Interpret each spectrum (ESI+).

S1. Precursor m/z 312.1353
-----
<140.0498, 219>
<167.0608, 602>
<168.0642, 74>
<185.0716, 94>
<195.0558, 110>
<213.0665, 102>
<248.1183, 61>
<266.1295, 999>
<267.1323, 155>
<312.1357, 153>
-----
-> Tentatively CC(C)C(NC(=O)c1cc2c(cn1)[nH]c1ccccc12)C(=O)O (C17H17N3O3, [M+H]+). tR 13.4 min.
Peaks:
- 140.0498: C10H6N+
- 167.0608: C11H7N2+
- 185.0716: C11H9N2O+
- 195.0558: C12H7N2O+
- 213.0665: C12H9N2O2+ (C5H9NO lost)
- 248.1183: C16H14N3+ (CH2O2 + H2O lost)
- 266.1295: C16H16N3O+ (CH2O2 lost)
- 312.1357: C17H18N3O3+ (precursor)
Structure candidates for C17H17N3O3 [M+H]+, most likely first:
- 0.52 CC(C)C(NC(=O)c1cc2c(cn1)[nH]c1ccccc12)C(=O)O
- 0.48 other

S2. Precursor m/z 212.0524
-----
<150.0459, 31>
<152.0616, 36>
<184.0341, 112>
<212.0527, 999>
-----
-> Ion formula probably C13H10NS+. tR 14.4 min.
Peaks:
- 152.0616: C12H8+•
- 184.0341: C12H8S+•
- 212.0527: C13H10NS+ (precursor)

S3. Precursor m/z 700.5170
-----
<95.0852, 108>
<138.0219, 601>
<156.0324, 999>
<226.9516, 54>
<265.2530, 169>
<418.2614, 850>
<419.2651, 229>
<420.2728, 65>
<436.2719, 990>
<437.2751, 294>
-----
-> Ion formula probably C39H74NO7S+. tR 17.3 min.
Peaks:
- 95.0852: C7H11+
- 138.0219: C3H8NO3S+
- 156.0324: C3H10NO4S+
- 265.2530: C18H33O+
- 418.2614: C21H40NO5S+
- 436.2719: C21H42NO6S+

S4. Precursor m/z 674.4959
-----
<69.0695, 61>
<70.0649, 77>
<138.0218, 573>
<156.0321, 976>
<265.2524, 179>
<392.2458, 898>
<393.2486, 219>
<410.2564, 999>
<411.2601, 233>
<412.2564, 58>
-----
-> Fragments with one fitting formula: 70.0649 C4H8N+, 69.0695 C5H9+. No formula scored well. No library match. tR 17.7 min.

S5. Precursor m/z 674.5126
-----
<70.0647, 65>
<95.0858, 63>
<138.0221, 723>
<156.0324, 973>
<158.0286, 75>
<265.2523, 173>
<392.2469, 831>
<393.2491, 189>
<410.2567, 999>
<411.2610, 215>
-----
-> Fragments with one fitting formula: 95.0858 C7H11+, 70.0647 C4H8N+. No formula scored well. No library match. tR 18.0 min.

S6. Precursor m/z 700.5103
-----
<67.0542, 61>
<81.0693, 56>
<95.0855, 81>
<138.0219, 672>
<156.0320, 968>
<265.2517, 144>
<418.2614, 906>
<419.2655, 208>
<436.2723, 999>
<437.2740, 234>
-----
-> Fragments with one fitting formula: 95.0855 C7H11+, 81.0693 C6H9+, 67.0542 C5H7+. No formula scored well. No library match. tR 18.2 min.

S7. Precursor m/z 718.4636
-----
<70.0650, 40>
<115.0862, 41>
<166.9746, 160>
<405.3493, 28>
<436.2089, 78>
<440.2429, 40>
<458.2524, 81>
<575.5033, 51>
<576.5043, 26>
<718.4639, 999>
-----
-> Fragments with one fitting formula: 115.0862 C5H11N2O+, 70.0650 C4H8N+. No formula scored well. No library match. tR 18.3 min.

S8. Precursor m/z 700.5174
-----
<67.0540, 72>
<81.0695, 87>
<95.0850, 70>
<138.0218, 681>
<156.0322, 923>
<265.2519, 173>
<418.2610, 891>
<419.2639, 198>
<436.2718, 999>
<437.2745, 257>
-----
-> Ion formula probably C39H74NO7S+. tR 18.5 min.
Peaks:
- 67.0540: C5H7+
- 81.0695: C6H9+
- 95.0850: C7H11+
- 138.0218: C3H8NO3S+
- 156.0322: C3H10NO4S+
- 265.2519: C18H33O+
- 418.2610: C21H40NO5S+
- 436.2718: C21H42NO6S+

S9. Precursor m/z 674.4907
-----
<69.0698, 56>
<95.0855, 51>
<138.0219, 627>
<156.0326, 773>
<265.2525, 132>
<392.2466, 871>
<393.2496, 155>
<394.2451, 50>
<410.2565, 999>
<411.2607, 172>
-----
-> Fragments with one fitting formula: 95.0855 C7H11+, 69.0698 C5H9+. No formula scored well. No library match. tR 18.9 min.

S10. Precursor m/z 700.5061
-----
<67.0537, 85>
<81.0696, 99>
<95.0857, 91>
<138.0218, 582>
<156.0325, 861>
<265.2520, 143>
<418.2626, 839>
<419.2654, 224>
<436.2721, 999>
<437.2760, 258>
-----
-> Fragments with one fitting formula: 95.0857 C7H11+, 81.0696 C6H9+, 67.0537 C5H7+. No formula scored well. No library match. tR 18.9 min.

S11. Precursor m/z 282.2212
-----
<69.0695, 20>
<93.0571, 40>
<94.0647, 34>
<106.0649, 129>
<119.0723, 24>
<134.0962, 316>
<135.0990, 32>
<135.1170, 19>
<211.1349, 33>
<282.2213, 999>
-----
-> Tentatively N-phenyl-4-(2,4,4-trimethylpentan-2-yl)aniline, CC(C)(C)CC(C)(C)c1ccc(Nc2ccccc2)cc1 (C20H27N, [M+H]+). Likely class: Benzene and substituted derivatives. tR 19.0 min.
Peaks:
- 69.0695: C5H9+
- 93.0571: C6H7N+•
- 94.0647: C6H8N+
- 106.0649: C7H8N+
- 134.0962: C9H12N+
- 135.1170: C10H15+
- 211.1349: C15H17N+•
- 282.2213: C20H28N+ (precursor)
Structure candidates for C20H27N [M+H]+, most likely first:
- 0.52 N-phenyl-4-(2,4,4-trimethylpentan-2-yl)aniline, CC(C)(C)CC(C)(C)c1ccc(Nc2ccccc2)cc1
- 0.10 DBDPA, CC(C)(C)c1ccc(Nc2ccc(C(C)(C)C)cc2)cc1
- 0.06 4-(2-methylheptan-2-yl)-N-phenylaniline, CCCCCC(C)(C)c1ccc(Nc2ccccc2)cc1
- 0.32 other

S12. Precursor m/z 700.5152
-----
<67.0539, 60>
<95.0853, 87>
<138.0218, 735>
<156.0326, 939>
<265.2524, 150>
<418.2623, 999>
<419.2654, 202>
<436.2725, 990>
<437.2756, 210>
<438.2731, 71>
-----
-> Ion formula probably C39H74NO7S+. tR 19.0 min.
Peaks:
- 67.0539: C5H7+
- 95.0853: C7H11+
- 138.0218: C3H8NO3S+
- 156.0326: C3H10NO4S+
- 265.2524: C18H33O+
- 418.2623: C21H40NO5S+
- 436.2725: C21H42NO6S+

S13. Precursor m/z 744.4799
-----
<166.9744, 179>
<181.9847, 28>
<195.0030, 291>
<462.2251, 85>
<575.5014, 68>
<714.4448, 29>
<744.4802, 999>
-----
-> Formula candidates: C37H72NNaO10P+, score 0.12. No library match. tR 20.1 min.

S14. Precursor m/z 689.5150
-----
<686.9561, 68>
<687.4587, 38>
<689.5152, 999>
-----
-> Reads as inorganic or metal-containing ion. This scan alone may not settle the call. tR 22.1 min.

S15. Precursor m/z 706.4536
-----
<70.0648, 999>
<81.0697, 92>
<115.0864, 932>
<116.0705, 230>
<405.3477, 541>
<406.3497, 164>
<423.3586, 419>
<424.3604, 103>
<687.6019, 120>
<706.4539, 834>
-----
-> Fragments with one fitting formula: 116.0705 C5H10NO2+, 115.0864 C5H11N2O+, 81.0697 C6H9+, 70.0648 C4H8N+. No formula scored well. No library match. tR 22.2 min.

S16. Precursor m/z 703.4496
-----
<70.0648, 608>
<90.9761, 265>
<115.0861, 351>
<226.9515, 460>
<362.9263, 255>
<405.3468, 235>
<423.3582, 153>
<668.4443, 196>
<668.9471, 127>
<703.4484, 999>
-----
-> Fragments with one fitting formula: 115.0861 C5H11N2O+, 70.0648 C4H8N+. No formula scored well. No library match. tR 24.0 min.

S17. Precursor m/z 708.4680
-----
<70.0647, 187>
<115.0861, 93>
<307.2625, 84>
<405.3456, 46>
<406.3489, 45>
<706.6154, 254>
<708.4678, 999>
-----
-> Fragments with one fitting formula: 115.0861 C5H11N2O+, 70.0647 C4H8N+. No formula scored well. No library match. tR 24.1 min.

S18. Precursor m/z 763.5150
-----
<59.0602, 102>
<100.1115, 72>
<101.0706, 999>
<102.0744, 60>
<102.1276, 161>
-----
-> Fragments with one fitting formula: 102.1276 C6H16N+, 101.0706 C4H9N2O+, 100.1115 C6H14N+, 59.0602 C2H7N2+. No formula scored well. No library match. tR 24.1 min.

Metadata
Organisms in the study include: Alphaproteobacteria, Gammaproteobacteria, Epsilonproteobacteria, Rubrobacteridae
Instrument: maXis
Run details: extract: acetone extract of biomass; method: C18 reversed phase, positive ESI, maXis QToF; material: bacterial cells
Dataset: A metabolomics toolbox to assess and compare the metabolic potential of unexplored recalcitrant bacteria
